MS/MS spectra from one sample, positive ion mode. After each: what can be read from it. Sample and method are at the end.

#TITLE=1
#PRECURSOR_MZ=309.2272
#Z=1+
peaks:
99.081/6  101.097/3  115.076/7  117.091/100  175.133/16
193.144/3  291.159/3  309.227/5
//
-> [M+H]+ of C15H32O6; a weak lead is PPG (5), CC(O)COC(C)COC(C)COC(C)COC(C)CO or something close to it. Likely class: Organooxygen compounds. Observed at 351 s.
Chance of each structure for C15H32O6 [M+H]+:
  PPG (5), CC(O)COC(C)COC(C)COC(C)COC(C)CO, p=20%
  OCCCOCCCOCCCOCCCOCCCO, p=10%
  CC(O)COCC(C)OC(C)COCC(C)OC(C)CO, p=8%
  CC(O)COC(C)COCC(C)OCC(C)OCC(C)O, p=5%
  CC(O)COCC(C)OCC(C)OCC(C)OCC(C)O (in silico), p=3%
  something else, p=54%
Peak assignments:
  99.081 C6H11O+
  115.076 C6H11O2+ loss of C9H22O4
  117.091 C6H13O2+ loss of C9H20O4
  175.133 C9H19O3+ loss of C6H14O3
  309.227 C15H33O6+ (precursor)

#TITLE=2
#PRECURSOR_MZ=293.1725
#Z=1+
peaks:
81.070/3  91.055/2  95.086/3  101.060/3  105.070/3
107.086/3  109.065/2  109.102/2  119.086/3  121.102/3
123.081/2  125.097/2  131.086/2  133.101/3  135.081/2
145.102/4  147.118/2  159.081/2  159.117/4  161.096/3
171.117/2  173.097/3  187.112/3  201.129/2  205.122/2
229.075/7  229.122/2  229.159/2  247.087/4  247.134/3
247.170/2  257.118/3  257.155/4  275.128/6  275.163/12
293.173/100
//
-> Likely formula C15H26O4 ([M+Na]+, ion C15H26NaO4+). A better scan would help confirm this. Observed at 375 s.
Peak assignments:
  81.070 C6H9+
  91.055 C7H7+
  95.086 C7H11+ loss of C8H15NaO4
  101.060 C5H9O2+ loss of C10H17NaO2
  105.070 C8H9+ loss of C7H17NaO4
  107.086 C8H11+ loss of C7H15NaO4
  109.065 C7H9O+ loss of C8H17NaO3
  109.102 C8H13+ loss of C7H13NaO4
  119.086 C9H11+ loss of C6H15NaO4
  121.102 C9H13+ loss of C6H13NaO4
  123.081 C8H11O+ loss of C7H15NaO3
  125.097 C8H13O+ loss of C7H13NaO3
  131.086 C10H11+ loss of C5H15NaO4
  133.101 C10H13+ loss of C5H13NaO4
  135.081 C9H11O+ loss of C6H15NaO3
  145.102 C11H13+ loss of C4H13NaO4
  147.118 C11H15+ loss of C4H11NaO4
  159.081 C11H11O+ loss of C4H15NaO3
  159.117 C12H15+ loss of C3H11NaO4
  161.096 C11H13O+ loss of C4H13NaO3
  171.117 C13H15+ loss of C2H11NaO4
  173.097 C12H13O+ loss of C3H13NaO3
  187.112 C13H15O+ loss of C2H11NaO3
  201.129 C14H17O+ loss of CH9NaO3
  275.163 C15H24NaO3+ loss of H2O
  293.173 C15H26NaO4+ (precursor)

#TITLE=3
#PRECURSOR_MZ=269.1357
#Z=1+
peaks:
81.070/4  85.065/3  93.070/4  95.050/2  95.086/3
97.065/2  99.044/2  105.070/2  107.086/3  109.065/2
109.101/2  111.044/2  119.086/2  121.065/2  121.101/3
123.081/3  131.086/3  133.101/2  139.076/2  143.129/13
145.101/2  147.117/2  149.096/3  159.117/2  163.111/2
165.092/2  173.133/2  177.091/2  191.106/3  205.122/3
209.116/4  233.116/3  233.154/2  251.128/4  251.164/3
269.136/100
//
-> Likely formula C12H22O5 ([M+Na]+, ion C12H22NaO5+). A better scan would help confirm this. Observed at 374 s.
Peak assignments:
  81.070 C6H9+ loss of C6H13NaO5
  85.065 C5H9O+ loss of C7H13NaO4
  93.070 C7H9+ loss of C5H13NaO5
  95.050 C6H7O+ loss of C6H15NaO4
  95.086 C7H11+ loss of C5H11NaO5
  97.065 C6H9O+ loss of C6H13NaO4
  99.044 C5H7O2+ loss of C7H15NaO3
  105.070 C8H9+ loss of C4H13NaO5
  107.086 C8H11+ loss of C4H11NaO5
  109.065 C7H9O+ loss of C5H13NaO4
  109.101 C8H13+ loss of C4H9NaO5
  111.044 C6H7O2+ loss of C6H15NaO3
  119.086 C9H11+ loss of C3H11NaO5
  121.065 C8H9O+ loss of C4H13NaO4
  121.101 C9H13+ loss of C3H9NaO5
  123.081 C8H11O+ loss of C4H11NaO4
  131.086 C10H11+ loss of C2H11NaO5
  133.101 C10H13+ loss of C2H9NaO5
  139.076 C8H11O2+ loss of C4H11NaO3
  145.101 C11H13+ loss of CH9NaO5
  147.117 C11H15+ loss of CH7NaO5
  149.096 C10H13O+ loss of C2H9NaO4
  163.111 C11H15O+ loss of CH7NaO4
  165.092 C10H13O2+ loss of C2H9NaO3
  177.091 C11H13O2+ loss of CH9NaO3
  209.116 C10H18NaO3+ loss of C2H4O2
  269.136 C12H22NaO5+ (precursor)

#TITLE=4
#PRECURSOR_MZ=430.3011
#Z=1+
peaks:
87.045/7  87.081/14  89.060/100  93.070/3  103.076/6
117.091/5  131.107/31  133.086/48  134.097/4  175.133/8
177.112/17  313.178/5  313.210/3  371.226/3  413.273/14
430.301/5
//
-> Tentatively CCCOCCOCCOCCOCCOCCOCCOCCOCCO (C19H40O9, [M+NH4]+). Observed at 353 s.
Chance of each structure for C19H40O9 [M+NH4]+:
  CCCOCCOCCOCCOCCOCCOCCOCCOCCO, p=54%
  CC(C)OCCOCCOCCOCCOCCOCCOCCOCCO, p=7%
  something else, p=39%
Peak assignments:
  87.045 C4H7O2+
  87.081 C5H11O+
  89.060 C4H9O2+
  103.076 C5H11O2+
  117.091 C6H13O2+
  131.107 C7H15O2+
  133.086 C6H13O3+
  175.133 C9H19O3+
  177.112 C8H17O4+
  430.301 C19H44NO9+ (precursor)

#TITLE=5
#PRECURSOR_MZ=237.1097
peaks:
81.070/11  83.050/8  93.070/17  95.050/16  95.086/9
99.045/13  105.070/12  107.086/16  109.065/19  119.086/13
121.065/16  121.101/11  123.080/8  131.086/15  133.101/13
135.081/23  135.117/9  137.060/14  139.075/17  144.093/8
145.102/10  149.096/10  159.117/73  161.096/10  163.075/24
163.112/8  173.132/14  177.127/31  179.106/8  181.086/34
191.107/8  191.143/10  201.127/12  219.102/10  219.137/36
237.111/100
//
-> The ion is C11H18NaO4+. This ion alone may not settle the call. Observed at 382 s.
Peak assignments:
  81.070 C6H9+ loss of C5H9NaO4
  83.050 C5H7O+ loss of C6H11NaO3
  93.070 C7H9+ loss of C4H9NaO4
  95.050 C6H7O+ loss of C5H11NaO3
  95.086 C7H11+ loss of C4H7NaO4
  99.045 C5H7O2+ loss of C6H11NaO2
  105.070 C8H9+ loss of C3H9NaO4
  107.086 C8H11+ loss of C3H7NaO4
  109.065 C7H9O+ loss of C4H9NaO3
  119.086 C9H11+ loss of C2H7NaO4
  121.065 C8H9O+ loss of C3H9NaO3
  121.101 C9H13+ loss of C2H5NaO4
  123.080 C8H11O+ loss of C3H7NaO3
  131.086 C10H11+ loss of CH7NaO4
  133.101 C10H13+ loss of CH5NaO4
  135.081 C9H11O+ loss of C2H7NaO3
  135.117 C10H15+ loss of CH3NaO4
  137.060 C8H9O2+ loss of C3H9NaO2
  139.075 C8H11O2+ loss of C3H7NaO2
  144.093 C11H12+•
  145.102 C11H13+ loss of H5NaO4
  149.096 C10H13O+ loss of CH5NaO3
  161.096 C11H13O+ loss of H5NaO3
  163.075 C10H11O2+ loss of CH7NaO2
  163.112 C11H15O+ loss of H3NaO3
  179.106 C11H15O2+ loss of H3NaO2
  181.086 C10H13O3+ loss of CH5NaO
  237.111 C11H18NaO4+ (precursor)

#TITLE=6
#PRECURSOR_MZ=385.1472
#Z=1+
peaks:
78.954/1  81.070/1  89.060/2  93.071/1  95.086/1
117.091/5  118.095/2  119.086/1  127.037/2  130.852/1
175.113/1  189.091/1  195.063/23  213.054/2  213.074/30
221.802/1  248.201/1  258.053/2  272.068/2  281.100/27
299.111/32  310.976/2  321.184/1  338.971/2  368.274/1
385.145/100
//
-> Small ions: 117.091 C6H13O2+. Candidate ion formulas, none certain: C16H26NaO9+ (73% of fragment height). Observed at 383 s.

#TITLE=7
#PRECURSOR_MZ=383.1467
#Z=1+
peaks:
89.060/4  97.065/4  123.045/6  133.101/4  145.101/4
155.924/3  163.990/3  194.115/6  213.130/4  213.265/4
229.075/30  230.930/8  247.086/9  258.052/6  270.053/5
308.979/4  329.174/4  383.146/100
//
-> Small ions: 145.101 C11H13+, 133.101 C10H13+, 123.045 C7H7O2+, 97.065 C6H9O+, 89.060 C4H9O2+. Observed at 360 s.

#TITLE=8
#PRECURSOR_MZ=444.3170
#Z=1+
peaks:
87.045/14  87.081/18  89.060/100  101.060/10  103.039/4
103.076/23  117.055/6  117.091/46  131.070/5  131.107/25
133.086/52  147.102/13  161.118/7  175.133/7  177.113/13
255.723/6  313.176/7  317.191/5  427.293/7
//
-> Likely formula C20H42O9 ([M+NH4]+, ion C20H46NO9+). Likely class: Organooxygen compounds. Observed at 367 s.
Peak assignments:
  87.045 C4H7O2+
  87.081 C5H11O+
  89.060 C4H9O2+
  101.060 C5H9O2+
  103.039 C4H7O3+
  103.076 C5H11O2+
  117.055 C5H9O3+
  117.091 C6H13O2+
  131.070 C6H11O3+
  131.107 C7H15O2+
  133.086 C6H13O3+
  147.102 C7H15O3+
  161.118 C8H17O3+
  175.133 C9H19O3+
  177.113 C8H17O4+
  427.293 C20H43O9+ loss of NH3

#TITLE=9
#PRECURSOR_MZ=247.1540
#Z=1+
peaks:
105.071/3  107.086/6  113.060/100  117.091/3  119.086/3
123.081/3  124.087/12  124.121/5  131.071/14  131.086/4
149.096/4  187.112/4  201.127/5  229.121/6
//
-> Likely formula C12H22O5 ([M+H]+, ion C12H23O5+). Observed at 381 s.
Peak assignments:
  107.086 C8H11+ loss of C4H12O5
  113.060 C6H9O2+ loss of C6H14O3
  131.071 C6H11O3+ loss of C6H12O2

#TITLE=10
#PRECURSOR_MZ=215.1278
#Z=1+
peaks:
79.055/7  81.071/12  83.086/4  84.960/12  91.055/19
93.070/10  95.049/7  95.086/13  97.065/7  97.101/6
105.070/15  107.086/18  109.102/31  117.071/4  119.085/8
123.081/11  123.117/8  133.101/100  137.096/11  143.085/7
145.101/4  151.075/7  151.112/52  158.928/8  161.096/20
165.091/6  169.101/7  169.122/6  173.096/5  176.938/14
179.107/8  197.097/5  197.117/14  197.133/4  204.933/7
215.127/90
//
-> A weak lead: FA 11:2;O2, C11H18O4, [M+H]+. Observed at 378 s.
Peak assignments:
  79.055 C6H7+ loss of C5H12O4
  81.071 C6H9+ loss of C5H10O4
  83.086 C6H11+ loss of C5H8O4
  91.055 C7H7+ loss of C4H12O4
  93.070 C7H9+ loss of C4H10O4
  95.049 C6H7O+ loss of C5H12O3
  95.086 C7H11+ loss of C4H8O4
  97.065 C6H9O+ loss of C5H10O3
  97.101 C7H13+ loss of C4H6O4
  105.070 C8H9+ loss of C3H10O4
  107.086 C8H11+ loss of C3H8O4
  109.102 C8H13+ loss of C3H6O4
  117.071 C9H9+ loss of C2H10O4
  119.085 C9H11+ loss of C2H8O4
  123.081 C8H11O+ loss of C3H8O3
  123.117 C9H15+ loss of C2H4O4
  133.101 C10H13+ loss of CH6O4
  137.096 C9H13O+ loss of C2H6O3
  143.085 C11H11+ loss of H8O4
  151.075 C9H11O2+ loss of C2H8O2
  151.112 C10H15O+ loss of CH2O2 + H2O
  161.096 C11H13O+ loss of 3 H2O
  165.091 C10H13O2+ loss of CH6O2
  169.122 C10H17O2+ loss of CH2O2
  179.107 C11H15O2+ loss of 2 H2O
  215.127 C11H19O4+ (precursor)

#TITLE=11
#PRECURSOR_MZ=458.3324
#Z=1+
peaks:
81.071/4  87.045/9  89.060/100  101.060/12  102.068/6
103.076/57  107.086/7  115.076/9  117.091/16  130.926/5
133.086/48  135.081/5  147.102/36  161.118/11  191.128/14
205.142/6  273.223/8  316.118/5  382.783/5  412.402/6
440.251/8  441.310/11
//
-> Likely formula C21H44O9 ([M+NH4]+, ion C21H48NO9+). Likely class: Organooxygen compounds. Observed at 377 s.
Peak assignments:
  81.071 C6H9+
  87.045 C4H7O2+
  89.060 C4H9O2+
  101.060 C5H9O2+
  103.076 C5H11O2+
  107.086 C8H11+
  115.076 C6H11O2+
  117.091 C6H13O2+
  133.086 C6H13O3+
  135.081 C9H11O+
  147.102 C7H15O3+
  161.118 C8H17O3+
  191.128 C9H19O4+

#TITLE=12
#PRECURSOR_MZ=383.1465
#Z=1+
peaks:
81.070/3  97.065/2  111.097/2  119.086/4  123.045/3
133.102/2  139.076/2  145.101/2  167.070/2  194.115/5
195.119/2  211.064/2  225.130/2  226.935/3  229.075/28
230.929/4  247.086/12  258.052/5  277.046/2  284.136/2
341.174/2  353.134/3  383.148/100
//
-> The ion is C20H24NaO6+. This ion alone may not settle the call. Observed at 366 s.

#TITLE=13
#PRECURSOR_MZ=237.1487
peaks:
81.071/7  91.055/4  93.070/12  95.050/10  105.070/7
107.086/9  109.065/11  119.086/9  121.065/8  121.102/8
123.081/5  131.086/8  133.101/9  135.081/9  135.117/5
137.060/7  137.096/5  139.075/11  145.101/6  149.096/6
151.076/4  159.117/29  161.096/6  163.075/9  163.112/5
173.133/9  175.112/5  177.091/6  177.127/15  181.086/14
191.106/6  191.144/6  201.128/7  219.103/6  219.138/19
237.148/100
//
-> Likely formula C14H20O3 ([M+H]+, ion C14H21O3+). Observed at 378 s.
Peak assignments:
  81.071 C6H9+ loss of C8H12O3
  91.055 C7H7+ loss of C7H14O3
  93.070 C7H9+ loss of C7H12O3
  95.050 C6H7O+ loss of C8H14O2
  105.070 C8H9+ loss of C6H12O3
  107.086 C8H11+ loss of C6H10O3
  109.065 C7H9O+ loss of C7H12O2
  119.086 C9H11+ loss of C5H10O3
  121.065 C8H9O+ loss of C6H12O2
  121.102 C9H13+ loss of C5H8O3
  123.081 C8H11O+ loss of C6H10O2
  131.086 C10H11+ loss of C4H10O3
  133.101 C10H13+ loss of C4H8O3
  135.081 C9H11O+ loss of C5H10O2
  135.117 C10H15+ loss of C4H6O3
  137.060 C8H9O2+ loss of C6H12O
  137.096 C9H13O+ loss of C5H8O2
  139.075 C8H11O2+ loss of C6H10O
  145.101 C11H13+ loss of C3H8O3
  149.096 C10H13O+ loss of C4H8O2
  151.076 C9H11O2+ loss of C5H10O
  159.117 C12H15+ loss of C2H6O3
  161.096 C11H13O+ loss of C3H8O2
  163.075 C10H11O2+ loss of C4H10O
  163.112 C11H15O+ loss of C3H6O2
  173.133 C13H17+ loss of CH2O2 + H2O
  175.112 C12H15O+ loss of C2H6O2
  177.091 C11H13O2+ loss of C3H8O
  177.127 C12H17O+ loss of C2H4O2
  181.086 C10H13O3+ loss of C4H8
  191.144 C13H19O+ loss of CH2O2
  201.128 C14H17O+ loss of 2 H2O
  237.148 C14H21O3+ (precursor)

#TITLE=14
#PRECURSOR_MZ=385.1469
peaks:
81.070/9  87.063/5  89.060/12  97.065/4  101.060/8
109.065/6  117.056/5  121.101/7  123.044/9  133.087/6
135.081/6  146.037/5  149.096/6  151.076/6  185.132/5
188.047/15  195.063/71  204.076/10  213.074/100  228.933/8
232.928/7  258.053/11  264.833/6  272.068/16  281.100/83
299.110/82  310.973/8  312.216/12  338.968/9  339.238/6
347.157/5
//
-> Small ions: 135.081 C9H11O+, 133.087 C6H13O3+, 123.044 C7H7O2+, 121.101 C9H13+, 117.056 C5H9O3+, 109.065 C7H9O+, 101.060 C5H9O2+, 89.060 C4H9O2+, 81.070 C6H9+. Candidate ion formulas, none certain: C16H26NaO9+ (68% of fragment height). Observed at 378 s.

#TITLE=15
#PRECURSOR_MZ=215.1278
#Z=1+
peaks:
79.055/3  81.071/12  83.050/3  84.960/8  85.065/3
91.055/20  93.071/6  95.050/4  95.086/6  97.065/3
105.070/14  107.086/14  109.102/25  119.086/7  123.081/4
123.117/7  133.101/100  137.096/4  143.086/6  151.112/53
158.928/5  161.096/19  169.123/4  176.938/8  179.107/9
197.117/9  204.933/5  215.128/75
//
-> A weak lead: FA 11:2;O2, C11H18O4, [M+H]+. Observed at 372 s.
Peak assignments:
  81.071 C6H9+ loss of C5H10O4
  91.055 C7H7+ loss of C4H12O4
  93.071 C7H9+ loss of C4H10O4
  95.086 C7H11+ loss of C4H8O4
  105.070 C8H9+ loss of C3H10O4
  107.086 C8H11+ loss of C3H8O4
  109.102 C8H13+ loss of C3H6O4
  119.086 C9H11+ loss of C2H8O4
  123.081 C8H11O+ loss of C3H8O3
  123.117 C9H15+ loss of C2H4O4
  133.101 C10H13+ loss of CH6O4
  137.096 C9H13O+ loss of C2H6O3
  143.086 C11H11+ loss of H8O4
  151.112 C10H15O+ loss of CH2O2 + H2O
  161.096 C11H13O+ loss of 3 H2O
  169.123 C10H17O2+ loss of CH2O2
  179.107 C11H15O2+ loss of 2 H2O
  197.117 C11H17O3+ loss of H2O
  215.128 C11H19O4+ (precursor)

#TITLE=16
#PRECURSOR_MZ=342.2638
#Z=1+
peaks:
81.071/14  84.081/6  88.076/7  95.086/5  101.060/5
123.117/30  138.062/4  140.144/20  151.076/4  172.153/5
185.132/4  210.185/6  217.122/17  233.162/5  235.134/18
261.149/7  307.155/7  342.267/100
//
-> Candidate ion formulas, none certain: C19H36NO4+ (51% of fragment height). Assuming C19H36NO4+: fragment formulas: 185.132 C14H17+, 151.076 C9H11O2+, 140.144 C9H18N+, 123.117 C9H15+, 101.060 C5H9O2+, 95.086 C7H11+, 88.076 C4H10NO+, 84.081 C5H10N+, 81.071 C6H9+. Observed at 358 s.

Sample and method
Source given for the study: environmental samples
Acquired on: Q Exactive
Study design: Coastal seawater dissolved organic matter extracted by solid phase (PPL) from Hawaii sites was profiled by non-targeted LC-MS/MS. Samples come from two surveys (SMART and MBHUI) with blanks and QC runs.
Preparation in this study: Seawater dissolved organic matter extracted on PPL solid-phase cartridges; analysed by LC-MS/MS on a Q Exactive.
Extract: PPL solid phase extraction
Setting: coastal survey (MBHUI)
Material: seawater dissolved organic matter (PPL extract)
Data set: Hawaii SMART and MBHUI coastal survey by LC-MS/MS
